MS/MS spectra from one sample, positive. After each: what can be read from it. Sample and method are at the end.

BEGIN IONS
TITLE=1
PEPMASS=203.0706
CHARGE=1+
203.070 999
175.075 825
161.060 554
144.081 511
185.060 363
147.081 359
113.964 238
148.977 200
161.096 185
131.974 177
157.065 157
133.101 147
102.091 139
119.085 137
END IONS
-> Tentative composition C12H11O3+. Estimated probability 0.81. Elutes at 0.2 min.
Peak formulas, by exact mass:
- 203.070 = precursor
- 185.060 = C12H9O2+ (loss of H2O)
- 175.075 = C11H11O2+ (loss of CO)
- 161.060 = C10H9O2+ (loss of C2H2O)
- 157.065 = C11H9O+ (loss of CH2O2)
- 147.081 = C10H11O+ (loss of C2O2)
- 119.085 = C9H11+ (loss of C3O3)

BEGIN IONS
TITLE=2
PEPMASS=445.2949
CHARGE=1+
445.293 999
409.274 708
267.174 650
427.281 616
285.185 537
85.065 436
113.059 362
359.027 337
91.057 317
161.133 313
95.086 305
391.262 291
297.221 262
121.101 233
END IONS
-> C27H41O5+; most likely C27H40O5 as [M+H]+. No structure assigned. Estimated probability 0.89. Elutes at 0.2 min.
Peak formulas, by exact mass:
- 445.293 = precursor
- 409.274 = C27H37O3+ (loss of 2 H2O)
- 391.262 = C27H35O2+ (loss of 3 H2O)
- 297.221 = C21H29O+
- 285.185 = C19H25O2+
- 267.174 = C19H23O+
- 161.133 = C12H17+
- 121.101 = C9H13+
- 113.059 = C6H9O2+
- 95.086 = C7H11+
- 85.065 = C5H9O+

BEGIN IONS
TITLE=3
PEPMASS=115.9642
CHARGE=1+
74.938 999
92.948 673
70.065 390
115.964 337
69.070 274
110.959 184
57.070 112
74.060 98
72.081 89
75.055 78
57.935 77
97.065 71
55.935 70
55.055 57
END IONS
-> Reads as inorganic or metal-containing ion. This scan alone may not settle the call. Estimated probability 0.78. Elutes at 0.2 min.

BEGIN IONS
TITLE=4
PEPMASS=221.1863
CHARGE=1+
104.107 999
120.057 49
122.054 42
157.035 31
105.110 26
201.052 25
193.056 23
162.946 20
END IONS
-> Fragments with one fitting formula: 104.107 C5H14NO+. Ranked ion formulas (unconfirmed): C10H25N2O3+ 0.57. Elutes at 0.2 min.

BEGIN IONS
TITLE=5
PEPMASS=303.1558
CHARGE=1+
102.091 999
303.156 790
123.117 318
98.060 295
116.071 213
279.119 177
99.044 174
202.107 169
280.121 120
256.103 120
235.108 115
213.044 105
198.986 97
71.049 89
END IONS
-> Tentative composition C13H23N2O6+. Estimated probability 0.76. Elutes at 0.3 min.
Peak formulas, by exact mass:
- 303.156 = precursor
- 235.108 = C12H15N2O3+ (loss of CH8O3)
- 202.107 = C9H16NO4+
- 123.117 = C9H15+
- 116.071 = C5H10NO2+
- 102.091 = C5H12NO+
- 99.044 = C5H7O2+
- 98.060 = C5H8NO+
- 71.049 = C4H7O+

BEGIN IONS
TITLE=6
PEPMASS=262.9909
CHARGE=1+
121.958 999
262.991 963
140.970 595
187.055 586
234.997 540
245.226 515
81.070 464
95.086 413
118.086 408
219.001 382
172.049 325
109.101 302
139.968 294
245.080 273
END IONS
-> Neutral losses: CO to 234.997, CO2 to 219.001. Elutes at 0.3 min.

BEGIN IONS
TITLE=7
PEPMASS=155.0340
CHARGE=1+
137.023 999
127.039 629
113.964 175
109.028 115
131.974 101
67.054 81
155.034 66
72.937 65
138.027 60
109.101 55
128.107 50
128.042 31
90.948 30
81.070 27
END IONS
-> C7H7O4+; most likely C7H6O4 as [M+H]+. No structure assigned. Estimated probability 0.88. Elutes at 0.4 min.
Peak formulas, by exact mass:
- 155.034 = precursor
- 137.023 = C7H5O3+ (loss of H2O)
- 127.039 = C6H7O3+ (loss of CO)
- 109.028 = C6H5O2+ (loss of CH2O2)
- 67.054 = C5H7+ (loss of C2O4)

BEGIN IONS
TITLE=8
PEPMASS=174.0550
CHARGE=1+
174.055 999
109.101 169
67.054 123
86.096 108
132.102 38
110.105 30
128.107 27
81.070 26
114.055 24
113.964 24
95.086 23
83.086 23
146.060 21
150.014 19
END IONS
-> Tentative composition C10H8NO2+. This scan alone may not settle the call. Elutes at 0.4 min.

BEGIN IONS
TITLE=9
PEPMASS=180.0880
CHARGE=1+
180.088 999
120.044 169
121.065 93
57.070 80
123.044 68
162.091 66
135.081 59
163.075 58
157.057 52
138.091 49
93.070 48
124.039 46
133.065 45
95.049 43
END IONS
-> Tentative composition C7H10N5O+. This spectrum alone may not be enough to confirm it. Elutes at 0.5 min.

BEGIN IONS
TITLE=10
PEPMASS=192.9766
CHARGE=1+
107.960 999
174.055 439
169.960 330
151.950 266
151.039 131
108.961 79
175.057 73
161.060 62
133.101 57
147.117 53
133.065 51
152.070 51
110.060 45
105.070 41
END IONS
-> Reads as inorganic or metal-containing ion. This scan alone may not settle the call. Estimated probability 0.78. Elutes at 0.5 min.

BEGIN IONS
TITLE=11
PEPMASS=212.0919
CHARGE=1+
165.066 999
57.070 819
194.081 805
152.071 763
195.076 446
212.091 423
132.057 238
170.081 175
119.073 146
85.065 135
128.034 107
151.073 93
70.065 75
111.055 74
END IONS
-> The ion is C10H14NO4+. Estimated probability 0.99. Elutes at 0.5 min.
Peak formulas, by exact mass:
- 212.091 = precursor
- 194.081 = C10H12NO3+ (loss of H2O)
- 170.081 = C8H12NO3+ (loss of C2H2O)
- 152.071 = C8H10NO2+ (loss of C2H4O2)
- 132.057 = C9H8O+•
- 128.034 = C5H6NO3+ (loss of C5H8O)
- 119.073 = C8H9N+•
- 85.065 = C5H9O+
- 70.065 = C4H8N+
- 57.070 = C4H9+

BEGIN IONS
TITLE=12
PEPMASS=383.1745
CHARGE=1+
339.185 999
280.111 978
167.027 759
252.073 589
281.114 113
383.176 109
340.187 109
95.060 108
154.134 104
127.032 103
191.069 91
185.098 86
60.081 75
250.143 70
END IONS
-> Neutral losses: CO2 to 339.185. Fragments with one fitting formula: 154.134 C8H16N3+, 95.060 C5H7N2+, 60.081 C3H10N+. Ranked ion formulas (unconfirmed): C17H27N4O4S+ 0.13. Elutes at 0.6 min.

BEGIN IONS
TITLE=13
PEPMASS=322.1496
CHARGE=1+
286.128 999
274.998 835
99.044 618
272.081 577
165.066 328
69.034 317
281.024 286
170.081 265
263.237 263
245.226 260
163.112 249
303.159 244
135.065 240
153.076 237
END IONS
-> Tentative composition C13H24NO8+. Estimated probability 0.60. Elutes at 0.7 min.
Peak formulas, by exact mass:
- 286.128 = C13H20NO6+ (loss of 2 H2O)
- 170.081 = C8H12NO3+
- 163.112 = C11H15O+
- 153.076 = C5H13O5+
- 135.065 = C5H11O4+
- 99.044 = C5H7O2+
- 69.034 = C4H5O+

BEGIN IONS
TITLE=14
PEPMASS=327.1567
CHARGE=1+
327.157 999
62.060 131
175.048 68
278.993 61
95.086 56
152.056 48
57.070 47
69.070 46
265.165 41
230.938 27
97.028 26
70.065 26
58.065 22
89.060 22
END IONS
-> Fragments with one fitting formula: 97.028 C5H5O2+, 95.086 C7H11+, 89.060 C4H9O2+, 70.065 C4H8N+, 69.070 C5H9+, 62.060 C2H8NO+, 58.065 C3H8N+, 57.070 C4H9+. Elutes at 0.8 min.

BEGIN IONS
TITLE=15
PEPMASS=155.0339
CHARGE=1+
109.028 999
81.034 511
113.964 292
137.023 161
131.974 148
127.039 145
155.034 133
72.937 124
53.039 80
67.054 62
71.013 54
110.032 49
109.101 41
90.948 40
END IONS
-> C7H7O4+; most likely C7H6O4 as [M+H]+. No structure assigned. Estimated probability 0.82. Elutes at 0.8 min.
Peak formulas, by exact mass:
- 155.034 = precursor
- 137.023 = C7H5O3+ (loss of H2O)
- 127.039 = C6H7O3+ (loss of CO)
- 109.028 = C6H5O2+ (loss of CH2O2)
- 81.034 = C5H5O+ (loss of C2H2O3)
- 71.013 = C3H3O2+ (loss of C4H4O2)
- 67.054 = C5H7+ (loss of C2O4)
- 53.039 = C4H5+

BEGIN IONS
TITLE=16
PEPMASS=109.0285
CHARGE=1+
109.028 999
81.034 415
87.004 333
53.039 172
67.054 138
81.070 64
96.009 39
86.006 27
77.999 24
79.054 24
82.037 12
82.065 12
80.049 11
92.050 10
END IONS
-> Tentatively 5-Hydroxymethyl-2-furancarboxaldehyde, O=Cc1ccc(CO)o1 (C6H6O3, [M+H-H2O]+). Estimated probability 0.55. Elutes at 1.0 min.
Peak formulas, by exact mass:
- 109.028 = precursor
- 81.034 = C5H5O+ (loss of CO)
- 53.039 = C4H5+ (loss of C2O2)
Candidates, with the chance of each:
- 5-Hydroxymethyl-2-furancarboxaldehyde, O=Cc1ccc(CO)o1 as [M+H-H2O]+ (0.55)
- 1,4-benzoquinone, O=C1C=CC(=O)C=C1 as [M+H]+ (0.04)
- other (0.41)

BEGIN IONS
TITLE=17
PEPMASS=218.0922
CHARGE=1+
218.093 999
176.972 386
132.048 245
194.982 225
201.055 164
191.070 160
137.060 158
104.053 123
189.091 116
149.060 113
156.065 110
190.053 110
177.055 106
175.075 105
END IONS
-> Fragments with one fitting formula: 137.060 C8H9O2+. Elutes at 1.1 min.

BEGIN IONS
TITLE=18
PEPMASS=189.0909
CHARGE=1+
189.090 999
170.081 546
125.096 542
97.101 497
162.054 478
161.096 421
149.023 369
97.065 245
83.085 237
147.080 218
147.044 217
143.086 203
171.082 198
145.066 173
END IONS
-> Neutral losses: CO to 161.096, C2H2O to 147.080, C3H6 to 147.044, CH2O2 to 143.086. Fragments with one fitting formula: 143.086 C11H11+, 125.096 C8H13O+, 97.065 C6H9O+, 83.085 C6H11+. Elutes at 1.1 min.

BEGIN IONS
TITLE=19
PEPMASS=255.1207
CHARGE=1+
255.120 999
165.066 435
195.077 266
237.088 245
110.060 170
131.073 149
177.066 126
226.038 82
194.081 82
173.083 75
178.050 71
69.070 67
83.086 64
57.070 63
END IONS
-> Tentative composition C11H20NaO5+. Another ion of the same compound would help confirm this. Elutes at 1.2 min.

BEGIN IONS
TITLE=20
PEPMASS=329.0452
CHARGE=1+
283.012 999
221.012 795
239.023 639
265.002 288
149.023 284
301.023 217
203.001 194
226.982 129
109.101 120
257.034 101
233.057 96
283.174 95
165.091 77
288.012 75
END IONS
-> Fragments with one fitting formula: 165.091 C10H13O2+, 109.101 C8H13+. Elutes at 1.5 min.

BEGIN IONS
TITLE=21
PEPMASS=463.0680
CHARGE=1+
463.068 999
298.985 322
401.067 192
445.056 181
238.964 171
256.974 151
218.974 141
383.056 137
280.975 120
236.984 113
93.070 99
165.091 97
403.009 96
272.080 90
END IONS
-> Fragments with one fitting formula: 93.070 C7H9+. Elutes at 1.5 min.

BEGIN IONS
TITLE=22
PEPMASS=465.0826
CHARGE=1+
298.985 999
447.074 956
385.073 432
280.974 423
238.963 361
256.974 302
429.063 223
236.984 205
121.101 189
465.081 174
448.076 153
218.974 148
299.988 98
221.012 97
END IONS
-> Neutral losses: 2 H2O to 429.063. Fragments with one fitting formula: 121.101 C9H13+. Ranked ion formulas (unconfirmed): C15H22N4O9PS+ 0.19. Elutes at 1.7 min.

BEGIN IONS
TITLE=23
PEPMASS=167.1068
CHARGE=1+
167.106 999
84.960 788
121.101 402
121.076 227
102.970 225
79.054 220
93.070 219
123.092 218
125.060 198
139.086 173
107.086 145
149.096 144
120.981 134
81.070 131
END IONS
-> The ion is C10H15O2+. Elutes at 1.7 min.

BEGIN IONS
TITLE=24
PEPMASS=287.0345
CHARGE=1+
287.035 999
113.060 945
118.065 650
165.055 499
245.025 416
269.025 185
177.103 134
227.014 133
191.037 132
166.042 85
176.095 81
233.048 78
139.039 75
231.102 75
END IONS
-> C12H13Cl2N2O2+; most likely C12H12Cl2N2O2 as [M+H]+. No structure assigned. Estimated probability 0.80. Elutes at 1.7 min.
Peak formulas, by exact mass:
- 287.035 = precursor
- 269.025 = C12H11Cl2N2O+ (loss of H2O)
- 245.025 = C10H11Cl2N2O+ (loss of C2H2O)
- 233.048 = C12H10ClN2O+ (loss of H3ClO)
- 227.014 = C10H9Cl2N2+ (loss of C2H4O2)
- 191.037 = C10H8ClN2+ (loss of C2H5ClO2)
- 177.103 = C10H13N2O+
- 166.042 = C9H9ClN+
- 118.065 = C8H8N+
- 113.060 = C6H9O2+

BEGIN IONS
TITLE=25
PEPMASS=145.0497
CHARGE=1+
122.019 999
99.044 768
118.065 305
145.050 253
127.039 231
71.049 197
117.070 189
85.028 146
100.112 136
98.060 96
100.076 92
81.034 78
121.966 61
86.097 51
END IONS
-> The ion is C6H9O4+. Elutes at 1.8 min.

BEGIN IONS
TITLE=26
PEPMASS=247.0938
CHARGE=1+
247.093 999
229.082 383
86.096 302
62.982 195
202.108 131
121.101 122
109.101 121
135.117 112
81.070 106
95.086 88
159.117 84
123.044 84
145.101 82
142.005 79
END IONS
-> Neutral losses: H2O to 229.082. Fragments with one fitting formula: 145.101 C11H13+, 135.117 C10H15+, 123.044 C7H7O2+, 121.101 C9H13+, 109.101 C8H13+, 95.086 C7H11+, 86.096 C5H12N+, 81.070 C6H9+. Elutes at 1.9 min.

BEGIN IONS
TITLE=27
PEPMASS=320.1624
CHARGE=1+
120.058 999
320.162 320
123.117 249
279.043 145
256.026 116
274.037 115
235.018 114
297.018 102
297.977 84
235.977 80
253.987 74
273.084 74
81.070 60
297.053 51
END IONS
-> Fragments with one fitting formula: 123.117 C9H15+, 81.070 C6H9+. Elutes at 1.9 min.

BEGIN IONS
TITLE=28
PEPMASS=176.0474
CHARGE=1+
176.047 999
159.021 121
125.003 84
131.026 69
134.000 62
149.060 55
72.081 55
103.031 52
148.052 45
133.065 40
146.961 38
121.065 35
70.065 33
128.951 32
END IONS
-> Neutral losses: NH3 to 159.021, CO to 148.052, C3H6 to 134.000, CH3NO to 131.026. Fragments with one fitting formula: 72.081 C4H10N+, 70.065 C4H8N+. Ranked ion formulas (unconfirmed): C6H11NO3P+ 0.38. Elutes at 1.9 min.

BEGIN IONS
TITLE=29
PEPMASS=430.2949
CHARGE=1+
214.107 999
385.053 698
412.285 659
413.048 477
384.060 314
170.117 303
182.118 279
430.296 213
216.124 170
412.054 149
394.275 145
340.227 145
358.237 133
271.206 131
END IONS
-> [M+H]+ of C26H39NO4; a weak lead is CCC(C)c1c(O)c(C(=O)C2C3C(C)CC(C)CC3C=CC2C2(C)OC2C)c(O)n1C or something close to it. This scan alone may not settle the call. Estimated probability 0.63. Elutes at 2.2 min.
Peak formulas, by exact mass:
- 430.296 = precursor
- 412.285 = C26H38NO3+ (loss of H2O)
- 394.275 = C26H36NO2+ (loss of 2 H2O)
- 358.237 = C22H32NO3+ (loss of C4H8O)
- 340.227 = C22H30NO2+ (loss of C4H10O2)
- 271.206 = C19H27O+
- 216.124 = C10H18NO4+
- 214.107 = C10H16NO4+
- 182.118 = C10H16NO2+
- 170.117 = C9H16NO2+
Candidates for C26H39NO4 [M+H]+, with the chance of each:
- CCC(C)c1c(O)c(C(=O)C2C3C(C)CC(C)CC3C=CC2C2(C)OC2C)c(O)n1C (0.25)
- C=C(C(C)O)C1C=CC2CC(C)CC(C)C2C1C(O)=C1C(=O)C(C(C)CC)N(C)C1=O (0.05)
- CC1=CC2CC(C)CC(C)C2C(C(=O)C2=C(O)C(C(C)C)N(C)C2=O)C1C1(C)OC1C (0.03)
- other (0.67)

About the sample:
Organism: Alternaria
Instrument: Q Exactive
Material: fungal culture extract
Extract: ethyl acetate
Time: 3 weeks
Method: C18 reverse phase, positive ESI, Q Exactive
Project: Chemical and Genetic Fungal Diversity
Tags: LCMS, ALTERNARIA
